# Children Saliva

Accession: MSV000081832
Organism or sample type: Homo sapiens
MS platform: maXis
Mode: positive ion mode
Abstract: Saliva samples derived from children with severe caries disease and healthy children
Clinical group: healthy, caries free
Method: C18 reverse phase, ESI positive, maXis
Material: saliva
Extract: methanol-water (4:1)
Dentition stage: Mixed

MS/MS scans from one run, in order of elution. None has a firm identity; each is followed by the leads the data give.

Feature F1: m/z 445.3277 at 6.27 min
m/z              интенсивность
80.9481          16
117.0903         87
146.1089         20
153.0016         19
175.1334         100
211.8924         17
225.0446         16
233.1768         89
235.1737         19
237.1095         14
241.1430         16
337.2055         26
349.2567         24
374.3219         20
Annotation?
Formula candidates: C23H45N2O6+ (score 0.18, explains 66%).

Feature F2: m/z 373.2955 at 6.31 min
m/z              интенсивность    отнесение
95.0855          10               C7H11+
165.1599         8
169.1602         5
207.1749         5
245.2248         10               C18H29+
253.2549         12
263.2459         7
281.2472         14               C18H33O2+
299.2608         21
311.9696         5
355.2845         100              C21H39O4+
355.3383         7
356.1155         4
356.2866         24
Which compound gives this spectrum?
Likely formula C21H40O5 ([M+H]+, ion C21H41O5+).

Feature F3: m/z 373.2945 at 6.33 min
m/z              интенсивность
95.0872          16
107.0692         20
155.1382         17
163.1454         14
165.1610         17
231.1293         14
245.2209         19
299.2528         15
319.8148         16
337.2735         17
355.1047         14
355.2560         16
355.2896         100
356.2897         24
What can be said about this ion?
The ion is C21H41O5+. A better scan would help confirm this. Some main peaks are unassigned, so the spectrum may be mixed.

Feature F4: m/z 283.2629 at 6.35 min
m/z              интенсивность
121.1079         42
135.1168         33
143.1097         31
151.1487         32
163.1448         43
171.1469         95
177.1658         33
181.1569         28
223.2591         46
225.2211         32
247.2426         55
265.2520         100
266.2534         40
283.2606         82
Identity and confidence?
Mass differences fit H2O to 265.2520, 2 H2O to 247.2426. Small ions: 151.1487 C11H19+.

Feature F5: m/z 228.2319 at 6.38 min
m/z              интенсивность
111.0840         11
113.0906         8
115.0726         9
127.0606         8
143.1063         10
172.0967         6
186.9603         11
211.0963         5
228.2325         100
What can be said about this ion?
Ion formula probably C14H30NO+. A better scan would help confirm this.

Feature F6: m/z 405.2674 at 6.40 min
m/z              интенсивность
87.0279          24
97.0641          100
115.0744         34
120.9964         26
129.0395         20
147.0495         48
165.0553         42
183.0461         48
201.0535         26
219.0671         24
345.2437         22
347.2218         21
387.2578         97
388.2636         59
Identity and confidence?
Formula candidates: C21H41O5S+ (score 0.34, explains 67%). Mass differences fit H2O to 387.2578, C2H4O2 to 345.2437.

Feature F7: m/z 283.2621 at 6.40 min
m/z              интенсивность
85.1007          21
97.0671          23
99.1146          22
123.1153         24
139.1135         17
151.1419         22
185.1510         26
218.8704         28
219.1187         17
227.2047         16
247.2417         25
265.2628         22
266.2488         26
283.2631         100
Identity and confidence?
The ion is C18H35O2+. A better scan would help confirm this. Some main peaks are unassigned, so the spectrum may be mixed.

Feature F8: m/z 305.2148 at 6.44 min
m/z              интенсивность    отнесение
85.1015          18               C6H13+
99.1164          24               C7H15+
113.1333         18               C8H17+
119.0164         72               C4H7O2S+
120.0218         7
127.1470         11               C9H19+
128.1585         3
137.0263         28               C4H9O3S+
138.0383         3
169.1949         28               C12H25+
170.1979         5
241.2163         73               C15H29O2+
242.2197         12
305.2152         100              precursor
Annotation?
Likely formula C16H32O3S ([M+H]+, ion C16H33O3S+).

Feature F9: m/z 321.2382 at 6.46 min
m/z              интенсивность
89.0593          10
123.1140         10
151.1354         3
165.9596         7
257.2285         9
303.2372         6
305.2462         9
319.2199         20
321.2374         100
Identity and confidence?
Ion formula probably C18H34NaO3+. Another ion of the same compound would help confirm this.

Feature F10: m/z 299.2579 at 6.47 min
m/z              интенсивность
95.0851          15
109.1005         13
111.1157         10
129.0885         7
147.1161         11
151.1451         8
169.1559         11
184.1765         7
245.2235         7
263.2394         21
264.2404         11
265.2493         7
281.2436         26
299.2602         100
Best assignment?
The ion is C18H35O3+.

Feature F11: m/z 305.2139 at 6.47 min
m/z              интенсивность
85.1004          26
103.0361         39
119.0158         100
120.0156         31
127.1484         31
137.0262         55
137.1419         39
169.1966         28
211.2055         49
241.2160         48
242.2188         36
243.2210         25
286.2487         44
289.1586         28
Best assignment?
The ion is C16H33O3S+. A better scan would help confirm this.

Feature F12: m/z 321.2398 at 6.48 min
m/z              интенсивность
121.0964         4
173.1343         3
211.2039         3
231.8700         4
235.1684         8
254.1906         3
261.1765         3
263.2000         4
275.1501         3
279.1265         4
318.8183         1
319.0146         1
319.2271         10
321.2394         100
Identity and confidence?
The ion is C18H34NaO3+. Another ion of the same compound would help confirm this.

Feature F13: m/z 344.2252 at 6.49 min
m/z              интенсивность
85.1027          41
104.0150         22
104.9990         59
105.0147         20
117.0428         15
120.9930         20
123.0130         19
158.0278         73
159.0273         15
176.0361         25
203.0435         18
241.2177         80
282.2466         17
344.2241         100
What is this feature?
Ion formula probably C18H34NO3S+. A better scan would help confirm this.

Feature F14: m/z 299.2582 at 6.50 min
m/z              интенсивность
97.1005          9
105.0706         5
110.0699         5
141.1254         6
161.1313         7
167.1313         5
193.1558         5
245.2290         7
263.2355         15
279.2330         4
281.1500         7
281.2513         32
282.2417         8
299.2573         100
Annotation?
The ion is C18H35O3+.

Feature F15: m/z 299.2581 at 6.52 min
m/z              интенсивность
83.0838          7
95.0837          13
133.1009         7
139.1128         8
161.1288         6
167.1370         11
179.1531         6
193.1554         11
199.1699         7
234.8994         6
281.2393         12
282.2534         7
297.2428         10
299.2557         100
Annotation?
Ion formula probably C18H35O3+.

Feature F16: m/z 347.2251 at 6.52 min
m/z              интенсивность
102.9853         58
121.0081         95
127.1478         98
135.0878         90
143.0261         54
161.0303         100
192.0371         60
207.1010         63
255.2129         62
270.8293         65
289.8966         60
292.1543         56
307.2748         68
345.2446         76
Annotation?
Small ions: 127.1478 C9H19+.

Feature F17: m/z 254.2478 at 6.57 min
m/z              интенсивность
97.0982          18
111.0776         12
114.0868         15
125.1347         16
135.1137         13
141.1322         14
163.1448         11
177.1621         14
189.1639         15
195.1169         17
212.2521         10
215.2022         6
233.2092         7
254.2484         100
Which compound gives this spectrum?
The ion is C16H32NO+. A better scan would help confirm this. Some main peaks are unassigned, so the spectrum may be mixed.

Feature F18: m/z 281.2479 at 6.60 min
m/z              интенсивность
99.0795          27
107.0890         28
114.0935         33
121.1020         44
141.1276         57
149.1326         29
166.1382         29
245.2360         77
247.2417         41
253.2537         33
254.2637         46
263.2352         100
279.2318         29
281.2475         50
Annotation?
The ion is C18H33O2+. Some main peaks are unassigned, so the spectrum may be mixed.

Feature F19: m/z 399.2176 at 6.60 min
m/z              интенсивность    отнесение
109.0245         1
159.0066         14
161.0018         2
200.1139         1
237.9930         1
264.2060         1
302.9918         2
304.2141         2
313.1815         14               C20H25O3+
314.1785         3
397.1628         1
397.2884         3
397.3338         1
399.2173         100              precursor
Identity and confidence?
Ion formula probably C24H31O5+.

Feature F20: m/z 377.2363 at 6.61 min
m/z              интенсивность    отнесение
99.1179          19               C7H15+
104.9993         29               C3H5O2S+
119.0157         93               C4H7O2S+
120.9890         11
123.0080         14
137.0291         10
169.1939         13               C12H25+
191.0365         58               C7H11O4S+
193.0575         9
209.0484         17               C7H13O5S+
241.2191         9
291.1987         18               C15H31O3S+
359.2315         17
377.2325         100              precursor
What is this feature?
Ion formula probably C19H37O5S+. A better scan would help confirm this.

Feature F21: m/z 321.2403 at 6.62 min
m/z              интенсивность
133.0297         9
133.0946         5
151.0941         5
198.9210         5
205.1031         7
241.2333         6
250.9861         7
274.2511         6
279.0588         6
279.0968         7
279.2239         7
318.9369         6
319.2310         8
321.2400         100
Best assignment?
The ion is C18H34NaO3+. Another ion of the same compound would help confirm this.

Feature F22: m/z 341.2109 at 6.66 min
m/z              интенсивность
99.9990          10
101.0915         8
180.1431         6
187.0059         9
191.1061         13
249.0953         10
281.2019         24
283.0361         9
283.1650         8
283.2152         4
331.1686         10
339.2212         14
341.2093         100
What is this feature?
Ion formula probably C22H29O3+. A better scan would help confirm this.

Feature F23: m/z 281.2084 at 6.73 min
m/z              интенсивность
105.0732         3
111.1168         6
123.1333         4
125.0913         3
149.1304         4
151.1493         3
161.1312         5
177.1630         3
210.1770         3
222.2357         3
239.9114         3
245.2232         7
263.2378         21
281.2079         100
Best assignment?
The ion is C15H30NaO3+. Another ion of the same compound would help confirm this.

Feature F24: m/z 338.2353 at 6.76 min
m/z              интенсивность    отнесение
113.1312         12
123.1219         10
135.0101         52               C4H7O3S+
136.0126         21
153.0212         100              C4H9O4S+
154.0237         11
169.1959         9                C12H25+
208.9800         20
235.2034         9
253.2401         11
279.1230         8
321.2095         49               C16H33O4S+
321.2760         8
322.2121         13
What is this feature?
Ion formula probably C16H36NO4S+. A better scan would help confirm this.

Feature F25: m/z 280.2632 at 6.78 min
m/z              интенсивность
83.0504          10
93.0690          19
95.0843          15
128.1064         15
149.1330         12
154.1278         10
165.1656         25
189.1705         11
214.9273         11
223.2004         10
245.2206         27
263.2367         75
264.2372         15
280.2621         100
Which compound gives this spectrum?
Likely formula C18H33NO ([M+H]+, ion C18H34NO+).

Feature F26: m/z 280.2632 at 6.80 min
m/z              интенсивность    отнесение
95.0830          10
100.0780         7
123.1170         7                C9H15+
128.1188         5
135.1160         10               C10H15+
137.1316         8                C10H17+
161.1285         8
185.1703         9
198.1854         6                C12H24NO+
245.2253         23               C18H29+
246.2271         6
263.2363         65               C18H31O+
264.2369         11
280.2637         100              precursor
Annotation?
A weak lead: FA 18:2 amide, C18H33NO, [M+H]+.

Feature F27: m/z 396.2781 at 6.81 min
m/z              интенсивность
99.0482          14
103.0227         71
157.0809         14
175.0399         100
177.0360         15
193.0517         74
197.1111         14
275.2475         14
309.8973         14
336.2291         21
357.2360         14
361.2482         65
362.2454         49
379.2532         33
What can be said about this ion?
Ion formula probably C22H38NO5+. A better scan would help confirm this.

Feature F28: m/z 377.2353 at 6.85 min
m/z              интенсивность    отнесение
97.1021          5                C7H13+
102.9834         12
119.0155         100              C4H7O2S+
120.9943         21               C3H5O3S+
139.0054         76               C3H7O4S+
191.0364         55               C7H11O4S+
192.0387         12
209.0471         15               C7H13O5S+
210.0526         9
283.0141         5
289.1787         5
307.1920         26               C15H31O4S+
308.1908         10
377.2328         11               precursor
What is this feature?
Likely formula C19H36O5S ([M+H]+, ion C19H37O5S+).

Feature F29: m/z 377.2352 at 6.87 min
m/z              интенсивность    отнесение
111.1190         8
119.0166         100              C4H7O2S+
120.9955         44               C3H5O3S+
139.0057         68               C3H7O4S+
161.0213         7
168.1834         9
191.0369         68               C7H11O4S+
191.9789         9
193.0295         8
209.0469         24               C7H13O5S+
307.1919         38               C15H31O4S+
307.2613         7
308.1931         10
361.2337         9
Best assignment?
Likely formula C19H36O5S ([M+H]+, ion C19H37O5S+).
